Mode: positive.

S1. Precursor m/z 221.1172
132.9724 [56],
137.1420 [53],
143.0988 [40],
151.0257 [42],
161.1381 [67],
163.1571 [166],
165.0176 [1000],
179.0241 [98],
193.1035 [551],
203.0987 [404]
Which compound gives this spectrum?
The ion is C13H17O3+. A better scan would help confirm this. Much of the strong signal is not assigned to this ion. Retention time: 10.8 min.

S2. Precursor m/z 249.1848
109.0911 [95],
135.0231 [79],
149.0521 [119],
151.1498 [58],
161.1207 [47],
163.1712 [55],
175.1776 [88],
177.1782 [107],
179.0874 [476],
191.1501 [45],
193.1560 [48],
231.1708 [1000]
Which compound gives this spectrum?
The ion is C16H25O2+. A better scan would help confirm this. Retention time: 9.8 min.

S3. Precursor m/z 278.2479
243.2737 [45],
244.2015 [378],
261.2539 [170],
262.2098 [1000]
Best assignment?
The ion is C18H32NO+. A better scan would help confirm this. Much of the strong signal is not assigned to this ion. Retention time: 10.7 min.

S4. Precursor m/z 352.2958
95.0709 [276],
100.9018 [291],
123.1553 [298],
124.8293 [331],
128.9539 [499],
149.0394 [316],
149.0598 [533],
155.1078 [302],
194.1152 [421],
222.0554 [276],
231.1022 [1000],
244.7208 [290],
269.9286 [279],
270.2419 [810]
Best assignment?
Ion formula probably C20H38N3O2+. A better scan would help confirm this. Retention time: 8.8 min.

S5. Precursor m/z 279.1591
95.0853 [363] C7H11+,
97.1016 [82] C7H13+,
107.0854 [110] C8H11+,
109.1011 [396] C8H13+,
113.0961 [96] C7H13O+,
121.1013 [187] C9H13+,
123.0802 [91] C8H11O+,
123.1169 [300] C9H15+,
133.1013 [101] C10H13+,
135.1171 [212] C10H15+,
137.0967 [203] C9H13O+,
137.1325 [187] C10H17+,
145.1007 [86] C11H13+,
147.1171 [83] C11H15+,
149.0235 [157] C8H5O3+,
149.1326 [160] C11H17+,
150.1366 [103],
151.1119 [134] C10H15O+,
151.1485 [151] C11H19+,
159.1158 [96],
163.1480 [140] C12H19+,
164.1508 [104],
205.1222 [84] C13H17O2+ (loss of C3H6O2),
221.1526 [86],
243.2123 [102],
244.2145 [541],
261.2216 [364],
262.2250 [1000]
What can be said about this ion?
Likely formula C16H22O4 ([M+H]+, ion C16H23O4+). (p = 0.81). Retention time: 9.5 min.
Possible structures for C16H22O4 [M+H]+ (probability): 0.14 Dibutyl phthalate, CCCCOC(=O)c1ccccc1C(=O)OCCCC | 0.11 Diisobutyl phthalate, CC(C)COC(=O)c1ccccc1C(=O)OCC(C)C | 0.04 MEHP, CCCCC(CC)COC(=O)c1ccccc1C(=O)O | 0.03 Octyl hydrogen phthalate, CCCCCCCCOC(=O)c1ccccc1C(=O)O | 0.68 something else

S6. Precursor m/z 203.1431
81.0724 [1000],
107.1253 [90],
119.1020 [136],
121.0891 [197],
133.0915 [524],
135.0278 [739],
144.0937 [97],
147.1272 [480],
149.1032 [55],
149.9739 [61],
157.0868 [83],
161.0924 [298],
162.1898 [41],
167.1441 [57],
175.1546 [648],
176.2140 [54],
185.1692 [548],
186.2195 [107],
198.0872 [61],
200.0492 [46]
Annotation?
The ion is C14H19O+. A better scan would help confirm this. Much of the strong signal is not assigned to this ion. Retention time: 9.4 min.

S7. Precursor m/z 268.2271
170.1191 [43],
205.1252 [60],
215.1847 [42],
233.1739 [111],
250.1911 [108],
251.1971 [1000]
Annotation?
Ion formula probably C16H30NO2+. Retention time: 9.9 min.

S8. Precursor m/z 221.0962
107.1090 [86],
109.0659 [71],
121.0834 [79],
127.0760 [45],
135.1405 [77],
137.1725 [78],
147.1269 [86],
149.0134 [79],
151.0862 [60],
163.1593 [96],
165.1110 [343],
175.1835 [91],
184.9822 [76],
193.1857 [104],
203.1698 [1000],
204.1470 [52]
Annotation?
The ion is C16H13O+. A better scan would help confirm this. Much of the strong signal is not assigned to this ion. Retention time: 9.7 min.

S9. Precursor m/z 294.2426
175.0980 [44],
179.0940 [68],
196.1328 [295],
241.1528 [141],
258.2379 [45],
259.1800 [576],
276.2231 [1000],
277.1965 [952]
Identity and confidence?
Ion formula probably C18H32NO2+. Much of the strong signal is not assigned to this ion. Retention time: 10.6 min.

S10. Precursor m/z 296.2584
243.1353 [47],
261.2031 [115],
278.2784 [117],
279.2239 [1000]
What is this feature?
Ion formula probably C18H34NO2+. Much of the strong signal is not assigned to this ion. Retention time: 10.5 min.

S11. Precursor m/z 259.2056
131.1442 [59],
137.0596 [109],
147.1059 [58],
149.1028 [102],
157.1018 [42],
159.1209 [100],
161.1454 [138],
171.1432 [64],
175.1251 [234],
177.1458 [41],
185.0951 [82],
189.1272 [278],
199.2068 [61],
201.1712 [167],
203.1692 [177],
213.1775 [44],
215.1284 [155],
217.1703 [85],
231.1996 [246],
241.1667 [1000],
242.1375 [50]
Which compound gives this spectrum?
Ion formula probably C18H27O+. Much of the strong signal is not assigned to this ion. Retention time: 9.2 min.

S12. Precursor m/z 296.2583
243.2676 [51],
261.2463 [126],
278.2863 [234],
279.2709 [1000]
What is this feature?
Ion formula probably C18H34NO2+. Much of the strong signal is not assigned to this ion. Retention time: 9.5 min.

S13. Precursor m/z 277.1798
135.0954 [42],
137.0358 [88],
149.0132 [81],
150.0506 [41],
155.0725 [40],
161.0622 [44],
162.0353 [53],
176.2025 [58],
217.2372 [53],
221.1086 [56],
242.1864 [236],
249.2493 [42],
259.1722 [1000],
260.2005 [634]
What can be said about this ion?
Ion formula probably C17H25O3+. A better scan would help confirm this. Retention time: 8.7 min.

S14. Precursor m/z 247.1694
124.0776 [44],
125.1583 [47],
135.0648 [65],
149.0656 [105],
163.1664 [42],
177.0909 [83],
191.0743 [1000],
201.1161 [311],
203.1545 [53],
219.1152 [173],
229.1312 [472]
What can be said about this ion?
The ion is C16H23O2+. A better scan would help confirm this. Much of the strong signal is not assigned to this ion. Retention time: 8.7 min.

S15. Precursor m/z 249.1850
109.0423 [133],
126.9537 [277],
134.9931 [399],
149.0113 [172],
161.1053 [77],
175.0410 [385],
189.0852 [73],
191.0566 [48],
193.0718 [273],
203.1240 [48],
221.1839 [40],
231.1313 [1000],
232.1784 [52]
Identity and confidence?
The ion is C16H25O2+. A better scan would help confirm this. Much of the strong signal is not assigned to this ion. Retention time: 8.6 min.

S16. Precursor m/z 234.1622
93.0697 [10] C7H9+,
95.0854 [24] C7H11+,
97.0646 [19] C6H9O+,
97.1010 [53] C7H13+,
100.0756 [38] C5H10NO+,
107.0855 [30] C8H11+,
109.1009 [16] C8H13+,
111.0804 [30] C7H11O+,
114.0913 [50] C6H12NO+,
121.1012 [27] C9H13+,
123.1170 [17] C9H15+,
125.0963 [24] C8H13O+,
128.1072 [34] C7H14NO+,
128.9536 [37],
135.1170 [16],
139.1118 [14],
139.1485 [8] C10H19+ (loss of C2H6ClNO),
142.1228 [16] C8H16NO+ (loss of C4H9Cl),
149.0598 [9],
150.0632 [13],
156.1378 [8] C9H18NO+ (loss of C3H7Cl),
156.1748 [8] C10H22N+ (loss of C2H3ClO),
163.1483 [192],
181.1589 [110],
198.1855 [180] C12H24NO+ (loss of HCl),
234.1622 [1000] C12H25ClNO+ precursor
Best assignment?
Ion formula probably C12H25ClNO+. A better scan would help confirm this. (p = 0.76). Retention time: 10.2 min.

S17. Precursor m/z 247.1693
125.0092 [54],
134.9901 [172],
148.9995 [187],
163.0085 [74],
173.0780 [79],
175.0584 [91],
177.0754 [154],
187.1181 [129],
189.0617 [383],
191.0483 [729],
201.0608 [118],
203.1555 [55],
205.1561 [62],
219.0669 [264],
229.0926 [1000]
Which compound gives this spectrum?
The ion is C16H23O2+. A better scan would help confirm this. Much of the strong signal is not assigned to this ion. Retention time: 9.8 min.

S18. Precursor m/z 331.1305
101.0596 [53] C5H9O2+,
175.0156 [692] C6H8O4P+,
227.0472 [57] C10H12O4P+,
231.0783 [209] C10H16O4P+,
275.0682 [205] C11H16O6P+ (loss of C4H8),
331.1306 [1000] C15H24O6P+ precursor
Identity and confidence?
Ion formula probably C15H24O6P+. (p = 0.50). Retention time: 9.2 min.
Possible structures for C15H23O6P [M+H]+ (probability): 0.15 CCCCOP(=O)(OCC1(CO)COC1)Oc1ccccc1 (in silico) | 0.85 something else

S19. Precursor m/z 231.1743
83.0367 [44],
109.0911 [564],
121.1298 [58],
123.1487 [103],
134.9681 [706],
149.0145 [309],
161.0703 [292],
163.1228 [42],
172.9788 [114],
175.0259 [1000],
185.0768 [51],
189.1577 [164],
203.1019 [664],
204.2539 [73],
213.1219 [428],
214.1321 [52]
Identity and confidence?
The ion is C16H23O+. A better scan would help confirm this. Much of the strong signal is not assigned to this ion. Retention time: 9.0 min.

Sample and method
Sample origin: Homo sapiens
Acquired on: LTQ Orbitrap Velos
Sample: time: 18 hours; method: lipidomics, positive mode; treatment: icMERS-CoV infection; material: Calu-3 2B4 cells
Dataset: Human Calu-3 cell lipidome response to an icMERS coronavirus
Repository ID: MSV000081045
